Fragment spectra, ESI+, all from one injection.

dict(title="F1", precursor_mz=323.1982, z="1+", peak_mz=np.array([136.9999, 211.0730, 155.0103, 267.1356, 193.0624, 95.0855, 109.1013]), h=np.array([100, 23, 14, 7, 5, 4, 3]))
Likely butyl 3-dibutoxyphosphorylpropanoate, CCCCOC(=O)CCP(=O)(OCCCC)OCCCC (C15H31O5P, [M+H]+). Likely class: Organic phosphonic acids and derivatives. Estimated probability 0.72. Elutes at 4.3 min.
Structure candidates for C15H31O5P [M+H]+, most likely first: butyl 3-dibutoxyphosphorylpropanoate, CCCCOC(=O)CCP(=O)(OCCCC)OCCCC (72%); not listed (28%)
Annotated peaks: 136.9999 C3H6O4P+; 155.0103 C3H8O5P+; 193.0624 C7H14O4P+; 211.0730 C7H16O5P+; 267.1356 C11H24O5P+ (loss of C4H8)

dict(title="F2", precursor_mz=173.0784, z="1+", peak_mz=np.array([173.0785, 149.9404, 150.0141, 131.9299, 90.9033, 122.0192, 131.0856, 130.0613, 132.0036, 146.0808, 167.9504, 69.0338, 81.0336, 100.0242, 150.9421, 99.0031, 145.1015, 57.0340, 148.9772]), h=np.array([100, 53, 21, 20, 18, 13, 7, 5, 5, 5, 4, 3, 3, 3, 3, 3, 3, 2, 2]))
Tentative composition C6H14NaO4+. A better scan would help confirm this. Much of the strong signal is not assigned to this ion. Elutes at 4.1 min.

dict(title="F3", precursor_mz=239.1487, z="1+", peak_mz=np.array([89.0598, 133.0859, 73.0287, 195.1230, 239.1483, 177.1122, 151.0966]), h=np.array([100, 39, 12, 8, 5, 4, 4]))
Likely pentaethylene glycol, OCCOCCOCCOCCOCCO (C10H22O6, [M+H]+). Likely class: Organooxygen compounds. Estimated probability 0.88. Elutes at 4.3 min.
Structure candidates for C10H22O6 [M+H]+, most likely first: pentaethylene glycol, OCCOCCOCCOCCOCCO (88%); not listed (12%)
Annotated peaks: 73.0287 C3H5O2+; 89.0598 C4H9O2+; 177.1122 C8H17O4+ (loss of C2H6O2); 195.1230 C8H19O5+ (loss of C2H4O); 239.1483 C10H23O6+ precursor

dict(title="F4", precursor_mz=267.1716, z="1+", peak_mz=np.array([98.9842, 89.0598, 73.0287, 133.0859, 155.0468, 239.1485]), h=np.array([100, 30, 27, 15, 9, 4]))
Tentative formulas, best first: C12H28O4P+ 0.72. Top candidate: [M+H]+ of C12H27O4P. Assuming C12H28O4P+: fragment formulas: 155.0468 C4H12O4P+, 98.9842 H4O4P+. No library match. Elutes at 4.3 min.

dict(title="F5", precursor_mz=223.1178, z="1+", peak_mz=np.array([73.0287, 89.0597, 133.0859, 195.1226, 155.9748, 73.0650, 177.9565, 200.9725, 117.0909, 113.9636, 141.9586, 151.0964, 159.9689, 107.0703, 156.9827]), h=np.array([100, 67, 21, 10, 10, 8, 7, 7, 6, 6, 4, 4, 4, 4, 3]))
Tentatively 2-[2-[2-(2-hydroxyethoxy)ethoxy]ethoxy]ethyl formate, O=COCCOCCOCCOCCO (C9H18O6, [M+H]+). Likely class: Carboxylic acids and derivatives. Estimated probability 0.50. Elutes at 4.1 min.
Structure candidates for C9H18O6 [M+H]+, most likely first: 2-[2-[2-(2-hydroxyethoxy)ethoxy]ethoxy]ethyl formate, O=COCCOCCOCCOCCO (50%); not listed (50%)
Annotated peaks: 73.0287 C3H5O2+; 73.0650 C4H9O+; 89.0597 C4H9O2+; 117.0909 C6H13O2+; 151.0964 C6H15O4+ (loss of C3H4O2); 195.1226 C8H19O5+ (loss of CO)

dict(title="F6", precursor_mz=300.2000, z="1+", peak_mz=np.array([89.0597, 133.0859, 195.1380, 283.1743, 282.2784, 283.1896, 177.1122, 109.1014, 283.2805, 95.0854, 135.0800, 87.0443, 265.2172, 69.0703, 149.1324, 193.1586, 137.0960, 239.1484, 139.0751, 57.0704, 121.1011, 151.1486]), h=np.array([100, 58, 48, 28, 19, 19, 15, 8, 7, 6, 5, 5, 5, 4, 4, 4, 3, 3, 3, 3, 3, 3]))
Losses from the precursor: NH3 to 283.1743. Fragments with one fitting formula: 109.1014 C8H13+, 95.0854 C7H11+, 89.0597 C4H9O2+. No confident formula. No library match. Elutes at 4.2 min.

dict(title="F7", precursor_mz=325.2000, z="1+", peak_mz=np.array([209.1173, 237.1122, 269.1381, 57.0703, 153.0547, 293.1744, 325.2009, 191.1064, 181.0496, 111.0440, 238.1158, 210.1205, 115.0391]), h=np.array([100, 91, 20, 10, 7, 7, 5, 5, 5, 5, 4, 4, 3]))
C18H29O5+; most likely C18H28O5 as [M+H]+. No structure assigned. Estimated probability 0.84. Elutes at 4.2 min.
Annotated peaks: 57.0703 C4H9+; 111.0440 C6H7O2+; 153.0547 C8H9O3+; 181.0496 C9H9O4+; 191.1064 C12H15O2+; 209.1173 C12H17O3+; 237.1122 C13H17O4+ (loss of C5H12O); 269.1381 C14H21O5+ (loss of C4H8); 293.1744 C17H25O4+ (loss of CH4O); 325.2009 C18H29O5+ precursor

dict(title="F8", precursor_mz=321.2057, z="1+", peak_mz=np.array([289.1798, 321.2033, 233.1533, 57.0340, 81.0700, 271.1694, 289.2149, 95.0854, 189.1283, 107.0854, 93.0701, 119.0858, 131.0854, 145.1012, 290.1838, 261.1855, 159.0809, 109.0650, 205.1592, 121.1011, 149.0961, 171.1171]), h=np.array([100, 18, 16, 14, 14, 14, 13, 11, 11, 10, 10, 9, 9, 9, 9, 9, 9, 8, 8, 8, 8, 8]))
C19H29O4+; most likely C19H28O4 as [M+H]+. No structure assigned. Estimated probability 0.85. Elutes at 4.1 min.
Annotated peaks: 57.0340 C3H5O+; 81.0700 C6H9+; 93.0701 C7H9+; 95.0854 C7H11+; 107.0854 C8H11+; 109.0650 C7H9O+; 119.0858 C9H11+; 121.1011 C9H13+; 131.0854 C10H11+; 145.1012 C11H13+; 149.0961 C10H13O+; 159.0809 C11H11O+; 171.1171 C13H15+; 189.1283 C13H17O+; 205.1592 C14H21O+; 233.1533 C15H21O2+ (loss of C4H8O2); 261.1855 C17H25O2+ (loss of C2H4O2); 271.1694 C18H23O2+ (loss of CH6O2); 289.1798 C18H25O3+ (loss of CH4O); 321.2033 C19H29O4+ precursor

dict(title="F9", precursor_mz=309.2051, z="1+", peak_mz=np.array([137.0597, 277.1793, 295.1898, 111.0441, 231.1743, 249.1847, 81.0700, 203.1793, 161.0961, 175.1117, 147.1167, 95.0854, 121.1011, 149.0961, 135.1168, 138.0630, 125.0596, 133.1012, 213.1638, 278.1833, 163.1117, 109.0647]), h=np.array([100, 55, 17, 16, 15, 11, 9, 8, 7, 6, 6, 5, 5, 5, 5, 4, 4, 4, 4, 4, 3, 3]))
C18H29O4+; most likely C18H28O4 as [M+H]+. No structure assigned. Estimated probability 0.80. Elutes at 4.1 min.
Annotated peaks: 81.0700 C6H9+; 95.0854 C7H11+; 111.0441 C6H7O2+; 121.1011 C9H13+; 125.0596 C7H9O2+; 135.1168 C10H15+; 137.0597 C8H9O2+; 147.1167 C11H15+; 149.0961 C10H13O+; 161.0961 C11H13O+; 175.1117 C12H15O+; 203.1793 C15H23+; 231.1743 C16H23O+ (loss of C2H6O3); 249.1847 C16H25O2+ (loss of C2H4O2); 277.1793 C17H25O3+ (loss of CH4O); 295.1898 C17H27O4+ (loss of CH2)

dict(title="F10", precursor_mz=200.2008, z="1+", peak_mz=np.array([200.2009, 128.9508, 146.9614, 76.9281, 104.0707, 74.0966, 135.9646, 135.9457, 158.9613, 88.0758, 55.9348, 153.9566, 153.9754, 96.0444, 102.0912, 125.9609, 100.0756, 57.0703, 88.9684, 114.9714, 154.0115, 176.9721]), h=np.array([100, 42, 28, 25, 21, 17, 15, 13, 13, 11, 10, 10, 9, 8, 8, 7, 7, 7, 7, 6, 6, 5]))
C12H26NO+; most likely C12H25NO as [M+H]+. No structure assigned. Much of the strong signal is not assigned to this ion. Elutes at 4.2 min.

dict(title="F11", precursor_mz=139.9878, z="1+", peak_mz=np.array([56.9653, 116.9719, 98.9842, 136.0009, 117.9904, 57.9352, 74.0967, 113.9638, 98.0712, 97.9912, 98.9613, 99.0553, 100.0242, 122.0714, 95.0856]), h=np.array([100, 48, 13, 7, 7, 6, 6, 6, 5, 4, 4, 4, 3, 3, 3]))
Likely inorganic or metal-containing ion. Estimated probability 0.80. Elutes at 4.2 min.

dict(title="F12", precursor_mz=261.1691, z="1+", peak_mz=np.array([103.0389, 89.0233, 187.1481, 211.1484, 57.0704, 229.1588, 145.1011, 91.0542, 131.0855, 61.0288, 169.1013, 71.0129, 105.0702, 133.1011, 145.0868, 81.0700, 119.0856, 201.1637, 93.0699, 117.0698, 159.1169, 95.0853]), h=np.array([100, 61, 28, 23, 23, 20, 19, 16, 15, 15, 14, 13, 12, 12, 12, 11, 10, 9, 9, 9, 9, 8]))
Tentative composition C13H25O5+. This ion alone may not settle the call. Estimated probability 0.81. Elutes at 4.2 min.
Annotated peaks: 57.0704 C4H9+; 61.0288 C2H5O2+; 71.0129 C3H3O2+; 81.0700 C6H9+; 89.0233 C3H5O3+; 91.0542 C7H7+; 93.0699 C7H9+; 95.0853 C7H11+; 103.0389 C4H7O3+; 105.0702 C8H9+; 117.0698 C9H9+; 119.0856 C9H11+; 131.0855 C10H11+; 145.0868 C7H13O3+; 145.1011 C11H13+; 159.1169 C12H15+

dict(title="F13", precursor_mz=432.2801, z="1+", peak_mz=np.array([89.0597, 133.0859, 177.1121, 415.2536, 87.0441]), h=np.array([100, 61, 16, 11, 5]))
Likely Nonaethylene glycol, OCCOCCOCCOCCOCCOCCOCCOCCOCCO (C18H38O10, [M+NH4]+). Estimated probability 0.88. Elutes at 4.3 min.
Structure candidates for C18H38O10 [M+NH4]+, most likely first: Nonaethylene glycol, OCCOCCOCCOCCOCCOCCOCCOCCOCCO (88%); not listed (12%)
Annotated peaks: 87.0441 C4H7O2+; 89.0597 C4H9O2+; 177.1121 C8H17O4+; 415.2536 C18H39O10+ (loss of NH3)

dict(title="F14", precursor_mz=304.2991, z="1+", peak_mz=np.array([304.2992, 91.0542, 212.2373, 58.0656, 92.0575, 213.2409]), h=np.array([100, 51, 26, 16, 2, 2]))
Likely Benzododecinium, CCCCCCCCCCCC[N+](C)(C)Cc1ccccc1 or a close isomer (C21H38N, [M]+). Likely class: Benzene and substituted derivatives. Estimated probability 0.70. Elutes at 4.3 min.
Structure candidates for C21H38N [M]+, most likely first: Benzododecinium, CCCCCCCCCCCC[N+](C)(C)Cc1ccccc1 (70%); not listed (30%)
Annotated peaks: 58.0656 C3H8N+; 91.0542 C7H7+; 212.2373 C14H30N+ (loss of C7H8); 304.2992 C21H38N+ precursor

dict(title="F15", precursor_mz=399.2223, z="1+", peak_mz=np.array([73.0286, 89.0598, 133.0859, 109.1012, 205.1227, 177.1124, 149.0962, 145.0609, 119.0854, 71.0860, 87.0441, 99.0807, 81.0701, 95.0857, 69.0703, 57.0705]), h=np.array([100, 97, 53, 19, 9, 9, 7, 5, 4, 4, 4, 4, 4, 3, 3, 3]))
C17H35O10+; most likely C17H34O10 as [M+H]+. No structure assigned. Estimated probability 0.90. Elutes at 4.2 min.
Structure candidates for C17H34O10 [M+H]+, most likely first: O=COCCOCCOCCOCCOCCOCCOCCOCCO (in silico) (17%); O=C(O)CCOCCOCCOCCOCCOCCOCCOCCO (15%); not listed (68%)
Annotated peaks: 71.0860 C5H11+; 73.0286 C3H5O2+; 89.0598 C4H9O2+; 109.1012 C8H13+; 119.0854 C9H11+; 149.0962 C10H13O+; 177.1124 C8H17O4+; 205.1227 C13H17O2+

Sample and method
Source given for the study: environmental samples
Mass spectrometer: Q Exactive
Study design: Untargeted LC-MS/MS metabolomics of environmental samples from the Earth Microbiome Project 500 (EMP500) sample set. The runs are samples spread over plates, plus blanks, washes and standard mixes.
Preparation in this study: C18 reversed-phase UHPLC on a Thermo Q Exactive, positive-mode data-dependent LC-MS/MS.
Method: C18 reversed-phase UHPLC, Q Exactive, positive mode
Project: EMP 500 Metabolomics
MassIVE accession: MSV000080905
